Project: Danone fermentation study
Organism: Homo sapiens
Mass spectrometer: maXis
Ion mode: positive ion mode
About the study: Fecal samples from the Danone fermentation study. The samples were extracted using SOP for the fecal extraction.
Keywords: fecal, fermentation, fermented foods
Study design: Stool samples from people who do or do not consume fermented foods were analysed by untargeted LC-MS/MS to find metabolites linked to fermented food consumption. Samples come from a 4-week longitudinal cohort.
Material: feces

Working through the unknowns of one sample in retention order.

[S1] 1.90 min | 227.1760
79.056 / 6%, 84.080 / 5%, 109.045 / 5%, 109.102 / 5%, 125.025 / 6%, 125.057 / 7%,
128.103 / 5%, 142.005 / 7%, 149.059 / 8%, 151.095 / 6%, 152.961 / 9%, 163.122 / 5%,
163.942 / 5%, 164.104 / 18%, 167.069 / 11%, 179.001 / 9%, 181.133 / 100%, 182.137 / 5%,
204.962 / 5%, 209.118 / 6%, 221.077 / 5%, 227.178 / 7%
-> Ion formula probably C12H23N2O2+.
Annotated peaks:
- 84.080 C5H10N+
- 109.102 C8H13+
- 163.122 C10H15N2+
- 181.133 C10H17N2O+
- 227.178 C12H23N2O2+ (precursor)

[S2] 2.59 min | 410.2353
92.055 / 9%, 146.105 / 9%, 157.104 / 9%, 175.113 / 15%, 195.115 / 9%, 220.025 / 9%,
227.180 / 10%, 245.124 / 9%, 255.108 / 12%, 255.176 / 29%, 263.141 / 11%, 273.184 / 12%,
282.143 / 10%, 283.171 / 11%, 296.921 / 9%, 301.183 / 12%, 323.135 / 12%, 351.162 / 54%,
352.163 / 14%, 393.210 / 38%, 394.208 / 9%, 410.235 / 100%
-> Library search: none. Candidate ion formulas, none certain: C22H36NO4S+ (60% of fragment height). Assuming C22H36NO4S+: main product ions: 393.210 C22H33O4S+, 351.162 C19H27O4S+, 301.183 C16H29O3S+, 283.171 C16H27O2S+, 273.184 C18H25O2+, 263.141 C19H19O+, 255.176 C15H27OS+, 227.180 C17H23+, 157.104 C9H17S+. Neutral losses: C3H9N to 351.162.

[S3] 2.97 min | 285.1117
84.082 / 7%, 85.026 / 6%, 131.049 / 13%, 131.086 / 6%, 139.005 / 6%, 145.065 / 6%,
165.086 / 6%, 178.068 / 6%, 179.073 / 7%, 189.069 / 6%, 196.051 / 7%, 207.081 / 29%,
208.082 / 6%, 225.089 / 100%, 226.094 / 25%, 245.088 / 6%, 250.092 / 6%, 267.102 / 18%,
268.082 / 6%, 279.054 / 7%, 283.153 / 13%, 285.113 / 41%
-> Ion formula probably C17H17O4+.

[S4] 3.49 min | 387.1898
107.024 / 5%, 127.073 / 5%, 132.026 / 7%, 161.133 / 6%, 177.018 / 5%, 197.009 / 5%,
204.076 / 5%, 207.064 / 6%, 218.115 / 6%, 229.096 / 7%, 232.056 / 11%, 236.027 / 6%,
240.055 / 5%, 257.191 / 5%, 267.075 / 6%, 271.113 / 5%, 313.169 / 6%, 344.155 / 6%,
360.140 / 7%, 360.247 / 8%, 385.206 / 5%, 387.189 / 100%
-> Ion formula probably C19H28N2NaO5+. This ion alone may not settle the call.

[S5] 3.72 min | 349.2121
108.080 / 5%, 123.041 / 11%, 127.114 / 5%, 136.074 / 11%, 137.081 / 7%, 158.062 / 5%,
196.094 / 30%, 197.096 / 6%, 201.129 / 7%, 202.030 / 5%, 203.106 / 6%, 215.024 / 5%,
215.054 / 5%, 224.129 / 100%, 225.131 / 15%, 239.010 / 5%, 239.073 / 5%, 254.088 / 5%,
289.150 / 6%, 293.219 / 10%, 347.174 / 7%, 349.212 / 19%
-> Ion formula probably C19H29N2O4+.

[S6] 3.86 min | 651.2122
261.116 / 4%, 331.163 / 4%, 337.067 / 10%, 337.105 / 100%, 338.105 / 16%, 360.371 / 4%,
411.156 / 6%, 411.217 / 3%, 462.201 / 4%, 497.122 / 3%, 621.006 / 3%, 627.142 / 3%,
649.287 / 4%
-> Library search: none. Candidate ion formulas, none certain: C21H40N4O17P+ (74% of fragment height).

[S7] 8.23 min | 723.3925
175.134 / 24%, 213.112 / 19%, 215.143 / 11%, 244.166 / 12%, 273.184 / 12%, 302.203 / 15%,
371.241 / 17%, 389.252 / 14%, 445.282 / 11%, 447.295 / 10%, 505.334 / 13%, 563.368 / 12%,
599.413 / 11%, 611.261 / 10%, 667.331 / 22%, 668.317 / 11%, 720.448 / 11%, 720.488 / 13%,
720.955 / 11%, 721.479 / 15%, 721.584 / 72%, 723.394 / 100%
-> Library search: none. No confident formula. Neutral losses: C4H8 to 667.331.

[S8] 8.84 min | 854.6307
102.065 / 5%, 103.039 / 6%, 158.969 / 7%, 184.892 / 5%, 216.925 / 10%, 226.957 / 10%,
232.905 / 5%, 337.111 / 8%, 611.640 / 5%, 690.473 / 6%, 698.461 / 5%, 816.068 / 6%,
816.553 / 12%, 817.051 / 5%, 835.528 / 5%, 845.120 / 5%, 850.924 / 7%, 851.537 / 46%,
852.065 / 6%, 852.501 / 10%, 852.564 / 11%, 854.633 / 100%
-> Ion formula probably C46H89NNaO11+. This ion alone may not settle the call.
